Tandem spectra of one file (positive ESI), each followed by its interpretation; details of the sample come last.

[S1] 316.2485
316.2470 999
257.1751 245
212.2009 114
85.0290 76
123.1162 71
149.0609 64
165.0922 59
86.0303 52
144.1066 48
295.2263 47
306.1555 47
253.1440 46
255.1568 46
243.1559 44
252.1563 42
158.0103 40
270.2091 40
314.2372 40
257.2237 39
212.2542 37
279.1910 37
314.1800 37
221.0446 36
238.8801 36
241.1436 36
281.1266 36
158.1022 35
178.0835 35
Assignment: Best ion formula, uncertain: C17H34NO4+. Eluted at 4.2 min.

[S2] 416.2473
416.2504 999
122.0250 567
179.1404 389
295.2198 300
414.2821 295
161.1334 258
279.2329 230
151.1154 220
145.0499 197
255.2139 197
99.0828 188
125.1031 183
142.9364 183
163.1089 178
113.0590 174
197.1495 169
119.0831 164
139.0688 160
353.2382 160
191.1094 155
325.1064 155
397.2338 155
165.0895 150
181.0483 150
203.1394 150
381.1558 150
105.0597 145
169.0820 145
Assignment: Composition C21H38NO5S+; not identified further. This scan alone may not settle the call. Eluted at 4.2 min.

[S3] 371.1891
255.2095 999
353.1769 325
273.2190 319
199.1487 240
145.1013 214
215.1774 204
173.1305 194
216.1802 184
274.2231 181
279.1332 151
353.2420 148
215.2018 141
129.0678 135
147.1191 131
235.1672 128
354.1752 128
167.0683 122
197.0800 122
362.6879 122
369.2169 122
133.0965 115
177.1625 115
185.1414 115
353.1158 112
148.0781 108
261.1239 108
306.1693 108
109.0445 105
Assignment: Composition C19H31O5S+; not identified further. Much of the strong signal is not assigned to this ion. Eluted at 4.2 min.

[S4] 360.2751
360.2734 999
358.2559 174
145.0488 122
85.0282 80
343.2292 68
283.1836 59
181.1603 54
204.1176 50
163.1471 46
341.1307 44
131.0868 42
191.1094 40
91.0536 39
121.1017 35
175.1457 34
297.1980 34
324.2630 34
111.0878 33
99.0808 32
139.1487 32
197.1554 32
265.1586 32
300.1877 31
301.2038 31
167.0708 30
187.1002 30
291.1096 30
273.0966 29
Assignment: Best ion formula, uncertain: C19H38NO5+. This scan alone may not settle the call. Eluted at 4.3 min.

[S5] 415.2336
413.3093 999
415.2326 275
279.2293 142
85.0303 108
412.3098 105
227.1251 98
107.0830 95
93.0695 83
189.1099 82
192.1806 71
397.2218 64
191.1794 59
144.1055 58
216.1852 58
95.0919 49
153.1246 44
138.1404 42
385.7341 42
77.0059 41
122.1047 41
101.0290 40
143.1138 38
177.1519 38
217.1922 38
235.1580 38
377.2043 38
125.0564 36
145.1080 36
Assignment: Best ion formula, uncertain: C21H35O8+. This scan alone may not settle the call. Much of the strong signal is not assigned to this ion. Eluted at 4.3 min.

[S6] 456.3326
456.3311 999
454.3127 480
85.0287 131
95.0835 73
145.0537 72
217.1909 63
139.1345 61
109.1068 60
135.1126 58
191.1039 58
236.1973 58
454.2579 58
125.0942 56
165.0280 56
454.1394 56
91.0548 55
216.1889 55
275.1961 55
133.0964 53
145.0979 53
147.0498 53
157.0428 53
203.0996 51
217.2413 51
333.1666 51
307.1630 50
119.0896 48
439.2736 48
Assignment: No confident match or formula. Eluted at 4.4 min.

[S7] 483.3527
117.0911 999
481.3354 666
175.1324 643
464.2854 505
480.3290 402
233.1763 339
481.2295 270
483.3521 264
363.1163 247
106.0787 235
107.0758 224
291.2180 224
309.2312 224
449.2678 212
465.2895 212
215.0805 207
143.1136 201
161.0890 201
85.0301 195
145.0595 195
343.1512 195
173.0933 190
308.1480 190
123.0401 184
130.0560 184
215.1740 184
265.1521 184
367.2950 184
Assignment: [M+H]+ of C24H50O9, probably PPG (8), CC(O)COC(C)COC(C)COC(C)COC(C)COC(C)COC(C)COC(C)CO. Much of the strong signal is not assigned to this ion. Eluted at 4.4 min.

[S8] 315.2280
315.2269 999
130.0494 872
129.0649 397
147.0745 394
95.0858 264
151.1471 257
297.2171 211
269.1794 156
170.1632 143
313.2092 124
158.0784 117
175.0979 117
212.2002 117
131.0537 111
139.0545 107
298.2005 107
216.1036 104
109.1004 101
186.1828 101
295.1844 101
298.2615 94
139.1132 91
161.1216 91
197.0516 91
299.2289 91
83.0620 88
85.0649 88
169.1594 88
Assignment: Ion C16H31N2O4+, likely [M+H]+ of C16H30N2O4; structure open. Estimated probability 0.84. Eluted at 4.4 min.
Structure candidates for C16H30N2O4 [M+H]+, most likely first: 5-amino-5-oxo-2-(undecanoylamino)pentanoic acid, CCCCCCCCCCC(=O)NC(CCC(N)=O)C(=O)O: 0.32; something else: 0.68
Annotated peaks: 315.2269: C16H31N2O4+ (precursor); 298.2005: C16H28NO4+ (loss of NH3); 297.2171: C16H29N2O3+ (loss of H2O); 212.2002: C13H26NO+ (loss of C3H5NO3); 175.0979: C8H15O4+ (loss of C8H16N2); 169.1594: C11H21O+ (loss of C5H10N2O3); 151.1471: C11H19+ (loss of C5H12N2O4); 139.1132: C9H15O+ (loss of C7H16N2O3); 139.0545: C11H7+ (loss of C5H24N2O4); 130.0494: C5H8NO3+ (loss of C11H23NO); 129.0649: C5H9N2O2+ (loss of C11H22O2); 109.1004: C8H13+; 95.0858: C7H11+; 85.0649: C5H9O+; 83.0620: C4H7N2+

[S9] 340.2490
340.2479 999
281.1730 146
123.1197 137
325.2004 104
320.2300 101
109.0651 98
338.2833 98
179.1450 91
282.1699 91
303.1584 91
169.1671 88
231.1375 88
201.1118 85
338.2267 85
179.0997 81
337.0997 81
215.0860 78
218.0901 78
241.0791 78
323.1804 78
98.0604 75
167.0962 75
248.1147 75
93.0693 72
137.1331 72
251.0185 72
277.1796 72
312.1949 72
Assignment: Best ion formula, uncertain: C19H34NO4+. Eluted at 4.4 min.

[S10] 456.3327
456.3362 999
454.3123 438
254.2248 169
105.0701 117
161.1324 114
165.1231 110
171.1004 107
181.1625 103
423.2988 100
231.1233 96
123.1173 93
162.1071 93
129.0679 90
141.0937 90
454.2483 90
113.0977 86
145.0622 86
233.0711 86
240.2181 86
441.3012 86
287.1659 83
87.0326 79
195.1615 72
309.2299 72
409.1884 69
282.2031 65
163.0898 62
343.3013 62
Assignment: Low-mass fragments fit 113.0977 C7H13O+. Eluted at 4.6 min.

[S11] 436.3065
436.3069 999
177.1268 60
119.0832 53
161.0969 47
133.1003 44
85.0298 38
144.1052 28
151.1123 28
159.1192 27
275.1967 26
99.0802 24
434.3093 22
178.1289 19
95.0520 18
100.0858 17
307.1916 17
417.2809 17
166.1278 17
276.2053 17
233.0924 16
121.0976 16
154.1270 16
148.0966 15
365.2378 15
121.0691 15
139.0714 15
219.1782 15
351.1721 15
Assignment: Low-mass fragments fit 148.0966 C6H14NO3+, 85.0298 C4H5O2+. Eluted at 4.8 min.

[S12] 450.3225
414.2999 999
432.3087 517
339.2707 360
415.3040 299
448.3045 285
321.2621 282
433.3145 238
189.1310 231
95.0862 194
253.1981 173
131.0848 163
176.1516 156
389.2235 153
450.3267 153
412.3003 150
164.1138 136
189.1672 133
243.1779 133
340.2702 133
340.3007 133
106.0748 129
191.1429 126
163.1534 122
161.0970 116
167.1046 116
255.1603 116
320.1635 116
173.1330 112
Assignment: Ion C26H44NO5+, likely [M+H]+ of C26H43NO5; structure open. Likely class: Steroids and steroid derivatives. Estimated probability 0.90. Eluted at 4.8 min.
Structure candidates for C26H43NO5 [M+H]+, most likely first: glycodeoxycholic acid, CC(CCC(=O)NCC(=O)O)C1CCC2C3CCC4CC(O)CCC4(C)C3CC(O)C12C: 0.30; Glycohyodeoxycholic acid, CC(CCC(=O)NCC(=O)O)C1CCC2C3CC(O)C4CC(O)CCC4(C)C3CCC12C: 0.04; something else: 0.66
Annotated peaks: 450.3267: C26H44NO5+ (precursor); 432.3087: C26H42NO4+ (loss of H2O); 414.2999: C26H40NO3+ (loss of 2 H2O); 340.3007: C24H38N+ (loss of C2H6O5); 339.2707: C24H35O+ (loss of C2H9NO4); 321.2621: C17H37O5+ (loss of C9H7N); 255.1603: C14H23O4+ (loss of C12H21NO); 191.1429: C13H19O+; 173.1330: C13H17+; 161.0970: C11H13O+; 131.0848: C10H11+; 95.0862: C7H11+

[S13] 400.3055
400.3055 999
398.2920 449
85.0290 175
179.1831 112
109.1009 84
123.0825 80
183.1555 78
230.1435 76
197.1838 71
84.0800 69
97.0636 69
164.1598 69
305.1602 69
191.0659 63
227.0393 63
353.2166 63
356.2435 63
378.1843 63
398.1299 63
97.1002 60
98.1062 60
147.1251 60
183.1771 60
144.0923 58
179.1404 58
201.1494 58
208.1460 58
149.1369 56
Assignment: Best ion formula, uncertain: C22H42NO5+. Eluted at 4.9 min.

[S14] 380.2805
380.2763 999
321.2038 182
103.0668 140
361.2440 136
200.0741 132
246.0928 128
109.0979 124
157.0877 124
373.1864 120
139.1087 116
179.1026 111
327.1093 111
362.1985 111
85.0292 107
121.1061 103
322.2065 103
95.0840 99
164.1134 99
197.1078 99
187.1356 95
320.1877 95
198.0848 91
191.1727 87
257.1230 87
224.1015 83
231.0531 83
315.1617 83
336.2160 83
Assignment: Best ion formula, uncertain: C22H38NO4+. This scan alone may not settle the call. Eluted at 4.9 min.

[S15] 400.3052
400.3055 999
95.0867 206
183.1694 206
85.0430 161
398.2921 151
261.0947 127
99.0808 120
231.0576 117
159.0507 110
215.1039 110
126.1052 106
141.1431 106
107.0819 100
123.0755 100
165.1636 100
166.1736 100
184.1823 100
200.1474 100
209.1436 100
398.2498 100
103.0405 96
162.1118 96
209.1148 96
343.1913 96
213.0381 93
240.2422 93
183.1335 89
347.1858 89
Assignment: Best ion formula, uncertain: C22H42NO5+. Eluted at 4.9 min.

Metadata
Organism or sample type: Homo sapiens
Mass spectrometer: maXis
Study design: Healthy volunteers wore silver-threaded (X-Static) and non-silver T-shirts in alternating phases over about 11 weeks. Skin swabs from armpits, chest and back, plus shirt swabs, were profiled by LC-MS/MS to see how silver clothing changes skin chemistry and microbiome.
Sample: time: Week 8; clinical group: healthy; method: reverse phase C18, positive ESI, Maxis Impact II; material: skin swab, armpit
Title: Lululemon clothes study
MassIVE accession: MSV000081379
